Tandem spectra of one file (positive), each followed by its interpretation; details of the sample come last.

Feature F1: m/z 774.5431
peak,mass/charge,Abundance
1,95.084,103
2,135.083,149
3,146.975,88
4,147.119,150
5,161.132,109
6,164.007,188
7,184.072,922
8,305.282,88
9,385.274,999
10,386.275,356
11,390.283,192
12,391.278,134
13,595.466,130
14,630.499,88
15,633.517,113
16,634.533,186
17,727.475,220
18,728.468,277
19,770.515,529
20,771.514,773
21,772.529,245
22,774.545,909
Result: Ion formula C45H77NO7P+; adduct and structure open. Eluted at 11.1 min.

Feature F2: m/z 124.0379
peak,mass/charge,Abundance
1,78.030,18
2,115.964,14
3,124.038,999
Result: Ion formula probably C6H6NO2+. A better scan would help confirm this. Eluted at 11.1 min.

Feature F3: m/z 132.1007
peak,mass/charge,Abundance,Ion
1,82.052,25,
2,83.995,40,
3,86.095,823,C5H12N+ loss of CH2O2
4,87.099,28,
5,97.010,32,
6,100.013,27,
7,101.008,25,
8,109.014,34,
9,111.017,84,
10,112.016,83,
11,115.963,37,
12,120.027,45,
13,121.964,72,
14,132.102,999,precursor
Result: Tentatively Leucine, CC(C)CC(N)C(=O)O or a related isomer (C6H13NO2, [M+H]+). Likely class: Carboxylic acids and derivatives. A better scan would help confirm this. (p = 0.54). Eluted at 11.2 min.
Possible structures for C6H13NO2 [M+H]+ (probability): Leucine, CC(C)CC(N)C(=O)O (54%) | Isoleucine, CCC(C)C(N)C(=O)O (7%) | something else (39%)

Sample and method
Organism: Mus musculus
Instrument: maXis
Project: CalTech murine model autism study
MassIVE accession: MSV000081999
